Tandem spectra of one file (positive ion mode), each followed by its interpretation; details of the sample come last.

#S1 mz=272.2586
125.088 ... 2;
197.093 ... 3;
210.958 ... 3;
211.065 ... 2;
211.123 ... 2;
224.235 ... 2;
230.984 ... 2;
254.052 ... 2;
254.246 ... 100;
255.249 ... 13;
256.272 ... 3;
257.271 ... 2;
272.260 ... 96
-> Ion formula C16H34NO2+; adduct and structure open. A better scan would help confirm this. Retention time: 230 s.
Fragment ions: 254.246 C16H32NO+ loss of H2O; 272.260 C16H34NO2+ (precursor)
Candidates for C16H33NO2 [M+H]+, with the chance of each: 3-dehydrohexadecasphinganine, CCCCCCCCCCCCCC(=O)C(N)CO, p=0.11; something else, p=0.89

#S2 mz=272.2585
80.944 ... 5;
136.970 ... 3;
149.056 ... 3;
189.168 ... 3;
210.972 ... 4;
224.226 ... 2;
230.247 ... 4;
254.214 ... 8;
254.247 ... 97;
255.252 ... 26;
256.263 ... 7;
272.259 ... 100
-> Ion formula C16H34NO2+; adduct and structure open. A better scan would help confirm this. Retention time: 231 s.
Fragment ions: 254.247 C16H32NO+ loss of H2O; 272.259 C16H34NO2+ (precursor)
Candidates for C16H33NO2 [M+H]+, with the chance of each: 3-dehydrohexadecasphinganine, CCCCCCCCCCCCCC(=O)C(N)CO, p=0.07; something else, p=0.93

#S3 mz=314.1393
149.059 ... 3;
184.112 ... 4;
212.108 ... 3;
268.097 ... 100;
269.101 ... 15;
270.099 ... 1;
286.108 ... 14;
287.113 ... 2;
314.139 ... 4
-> [M+H]+ of C18H19NO4, probably Coumarin 314, CCOC(=O)c1cc2cc3c4c(c2oc1=O)CCCN4CCC3. Class: Coumarins and derivatives. Retention time: 235 s.
Fragment ions: 268.097 C16H14NO3+ loss of C2H6O; 286.108 C16H16NO4+ loss of C2H4; 314.139 C18H20NO4+ (precursor)
Candidates for C18H19NO4 [M+H]+, with the chance of each: Coumarin 314, CCOC(=O)c1cc2cc3c4c(c2oc1=O)CCCN4CCC3, p=0.89; something else, p=0.11

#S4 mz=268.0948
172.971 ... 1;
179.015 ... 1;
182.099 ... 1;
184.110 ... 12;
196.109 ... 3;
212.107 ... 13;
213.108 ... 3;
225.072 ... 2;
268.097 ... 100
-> Best ion formula, uncertain: C16H14NO3+. May be an in-source fragment. Retention time: 235 s.
Fragment ions: 184.110 C13H14N+ loss of C3O3; 212.107 C14H14NO+ loss of C2O2; 268.097 C16H14NO3+ (precursor)

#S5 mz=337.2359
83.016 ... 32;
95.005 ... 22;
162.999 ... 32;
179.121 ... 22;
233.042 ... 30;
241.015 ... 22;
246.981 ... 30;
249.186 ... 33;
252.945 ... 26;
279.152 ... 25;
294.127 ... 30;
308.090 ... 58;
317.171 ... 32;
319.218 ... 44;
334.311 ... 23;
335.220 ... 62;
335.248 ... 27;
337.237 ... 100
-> Best ion formula, uncertain: C20H33O4+. A better scan would help confirm this. Retention time: 242 s.

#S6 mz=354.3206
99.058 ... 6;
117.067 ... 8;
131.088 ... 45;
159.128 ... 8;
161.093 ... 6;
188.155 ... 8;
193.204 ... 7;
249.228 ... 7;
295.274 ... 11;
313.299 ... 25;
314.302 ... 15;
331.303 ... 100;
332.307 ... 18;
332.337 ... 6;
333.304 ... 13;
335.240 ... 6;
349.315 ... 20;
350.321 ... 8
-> No confident formula. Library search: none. Retention time: 301 s.

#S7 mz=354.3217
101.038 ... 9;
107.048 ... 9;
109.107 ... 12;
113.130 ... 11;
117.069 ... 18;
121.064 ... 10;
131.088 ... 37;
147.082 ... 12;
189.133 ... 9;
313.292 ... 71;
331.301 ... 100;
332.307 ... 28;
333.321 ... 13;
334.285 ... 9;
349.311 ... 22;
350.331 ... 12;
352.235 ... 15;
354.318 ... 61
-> Fragments with one fitting formula: 113.130 C8H17+, 101.038 C8H5+. No confident formula. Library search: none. Retention time: 304 s.

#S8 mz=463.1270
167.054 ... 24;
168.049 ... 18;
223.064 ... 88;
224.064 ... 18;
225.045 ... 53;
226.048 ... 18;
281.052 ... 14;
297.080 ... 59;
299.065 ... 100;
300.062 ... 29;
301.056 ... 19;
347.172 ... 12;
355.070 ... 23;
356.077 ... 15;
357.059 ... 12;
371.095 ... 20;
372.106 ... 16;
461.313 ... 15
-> No confident formula. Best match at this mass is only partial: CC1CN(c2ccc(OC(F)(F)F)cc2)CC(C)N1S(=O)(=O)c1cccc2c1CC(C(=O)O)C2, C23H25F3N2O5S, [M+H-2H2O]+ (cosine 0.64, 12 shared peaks). Retention time: 304 s.

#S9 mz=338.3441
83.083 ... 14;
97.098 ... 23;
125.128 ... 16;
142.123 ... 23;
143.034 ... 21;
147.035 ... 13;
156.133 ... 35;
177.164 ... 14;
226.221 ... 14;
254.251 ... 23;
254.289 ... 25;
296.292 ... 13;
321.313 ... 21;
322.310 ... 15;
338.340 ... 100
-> Best ion formula, uncertain: C22H44NO+. This spectrum alone may not be enough to confirm it. Retention time: 308 s.

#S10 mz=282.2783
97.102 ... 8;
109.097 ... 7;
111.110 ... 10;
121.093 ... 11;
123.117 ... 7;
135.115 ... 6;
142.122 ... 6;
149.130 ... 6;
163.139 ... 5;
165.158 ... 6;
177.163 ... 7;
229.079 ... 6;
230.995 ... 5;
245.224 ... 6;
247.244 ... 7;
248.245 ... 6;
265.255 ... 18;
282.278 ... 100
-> Best ion formula, uncertain: C18H36NO+. Retention time: 313 s.

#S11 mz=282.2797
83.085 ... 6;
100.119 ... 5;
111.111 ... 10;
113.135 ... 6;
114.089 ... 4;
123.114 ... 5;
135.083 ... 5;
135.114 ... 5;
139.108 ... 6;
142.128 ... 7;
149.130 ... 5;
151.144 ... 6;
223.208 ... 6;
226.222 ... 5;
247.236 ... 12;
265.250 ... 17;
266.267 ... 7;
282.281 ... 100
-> Ion formula C18H36NO+; adduct and structure open. Retention time: 314 s.

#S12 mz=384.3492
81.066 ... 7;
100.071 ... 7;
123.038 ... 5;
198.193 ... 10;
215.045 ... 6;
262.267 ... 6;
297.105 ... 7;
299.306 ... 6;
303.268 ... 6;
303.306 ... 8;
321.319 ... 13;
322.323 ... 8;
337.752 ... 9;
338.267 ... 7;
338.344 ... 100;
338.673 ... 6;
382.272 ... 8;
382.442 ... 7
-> Best ion formula, uncertain: C23H46NO3+. A better scan would help confirm this. Retention time: 318 s.
Fragment ions: 303.268 C21H35O+ loss of C2H11NO2; 303.306 C22H39+ loss of CH7NO3; 338.344 C22H44NO+ loss of CH2O2

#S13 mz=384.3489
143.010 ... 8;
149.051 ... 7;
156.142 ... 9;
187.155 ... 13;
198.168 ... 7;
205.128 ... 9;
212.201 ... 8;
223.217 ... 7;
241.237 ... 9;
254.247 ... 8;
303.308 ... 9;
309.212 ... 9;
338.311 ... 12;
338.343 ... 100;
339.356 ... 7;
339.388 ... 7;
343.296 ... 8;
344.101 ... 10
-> Best ion formula, uncertain: C23H46NO3+. Retention time: 321 s.
Fragment ions: 212.201 C13H26NO+ loss of C10H20O2; 254.247 C16H32NO+ loss of C7H14O2; 338.343 C22H44NO+ loss of CH2O2

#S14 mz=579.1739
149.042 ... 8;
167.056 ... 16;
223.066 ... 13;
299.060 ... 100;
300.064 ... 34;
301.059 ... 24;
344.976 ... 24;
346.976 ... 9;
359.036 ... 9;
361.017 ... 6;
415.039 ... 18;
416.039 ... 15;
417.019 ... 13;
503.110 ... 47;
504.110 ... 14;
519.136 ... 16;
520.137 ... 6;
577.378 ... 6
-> Reads as siloxane background ion. Retention time: 325 s.

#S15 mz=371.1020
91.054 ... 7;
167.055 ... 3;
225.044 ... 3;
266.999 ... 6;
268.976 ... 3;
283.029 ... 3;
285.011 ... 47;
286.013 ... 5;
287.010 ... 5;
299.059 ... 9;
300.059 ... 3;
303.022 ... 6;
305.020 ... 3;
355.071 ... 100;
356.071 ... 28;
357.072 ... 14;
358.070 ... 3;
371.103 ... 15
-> Reads as siloxane background ion. Retention time: 326 s.

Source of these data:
Species: Homo sapiens
MS platform: maXis
Run type: standard
Data set: DrugMetabolism
MassIVE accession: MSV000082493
